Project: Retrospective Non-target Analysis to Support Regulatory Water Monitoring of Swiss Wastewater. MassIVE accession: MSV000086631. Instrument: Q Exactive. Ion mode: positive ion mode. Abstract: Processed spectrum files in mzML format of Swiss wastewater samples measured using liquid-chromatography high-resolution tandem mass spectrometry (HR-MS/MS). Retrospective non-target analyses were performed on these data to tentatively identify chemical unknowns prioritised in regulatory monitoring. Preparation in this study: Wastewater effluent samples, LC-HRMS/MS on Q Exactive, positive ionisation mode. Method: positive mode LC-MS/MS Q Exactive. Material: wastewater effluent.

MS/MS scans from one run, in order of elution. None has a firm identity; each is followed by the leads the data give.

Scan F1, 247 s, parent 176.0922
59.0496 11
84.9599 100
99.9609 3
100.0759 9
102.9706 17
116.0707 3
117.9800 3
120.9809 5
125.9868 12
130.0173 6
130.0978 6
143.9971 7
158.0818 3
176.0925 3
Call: Best ion formula, uncertain: C7H14NO4+.

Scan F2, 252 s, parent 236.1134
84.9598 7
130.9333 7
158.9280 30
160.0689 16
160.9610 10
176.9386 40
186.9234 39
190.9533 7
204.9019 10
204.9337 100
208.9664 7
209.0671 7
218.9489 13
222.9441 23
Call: Reads as inorganic or metal-containing ion.

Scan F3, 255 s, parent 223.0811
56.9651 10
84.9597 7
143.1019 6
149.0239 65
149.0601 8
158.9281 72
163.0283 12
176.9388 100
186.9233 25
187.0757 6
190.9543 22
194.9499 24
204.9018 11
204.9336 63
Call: Reads as inorganic or metal-containing ion. This scan alone may not settle the call.

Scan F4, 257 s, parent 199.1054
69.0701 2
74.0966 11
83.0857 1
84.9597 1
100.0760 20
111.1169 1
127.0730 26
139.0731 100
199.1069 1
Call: Best ion formula, uncertain: C5H11N8O+.
Possible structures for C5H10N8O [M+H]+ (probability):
  NC(=O)NCNc1nc(N)nc(N)n1 (in silico): 16%
  other: 84%

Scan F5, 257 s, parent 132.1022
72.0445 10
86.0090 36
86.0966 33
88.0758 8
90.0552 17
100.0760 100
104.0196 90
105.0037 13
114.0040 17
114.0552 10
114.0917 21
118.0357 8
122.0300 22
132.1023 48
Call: Likely formula C6H13NO2 ([M+H]+, ion C6H14NO2+).

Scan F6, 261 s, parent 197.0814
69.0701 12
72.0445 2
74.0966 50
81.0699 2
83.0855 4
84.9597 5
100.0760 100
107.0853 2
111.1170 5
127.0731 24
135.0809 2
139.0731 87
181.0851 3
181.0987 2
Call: Best ion formula, uncertain: C10H13O4+. This spectrum alone may not be enough to confirm it. Much of the strong signal is not assigned to this ion.

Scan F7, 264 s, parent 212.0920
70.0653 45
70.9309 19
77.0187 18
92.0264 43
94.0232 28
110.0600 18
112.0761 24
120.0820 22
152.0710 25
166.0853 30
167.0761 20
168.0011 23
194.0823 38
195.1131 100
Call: Mass differences fit H2O to 194.0823, CH2O2 to 166.0853, C2H4O2 to 152.0710. Low-mass fragments fit 152.0710 C8H10NO2+, 112.0761 C6H10NO+, 110.0600 C6H8NO+, 70.0653 C4H8N+.

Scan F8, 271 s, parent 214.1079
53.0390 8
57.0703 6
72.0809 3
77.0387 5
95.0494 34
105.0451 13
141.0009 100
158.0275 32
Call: Best ion formula, uncertain: C10H16NO4+. This spectrum alone may not be enough to confirm it. Much of the strong signal is not assigned to this ion.
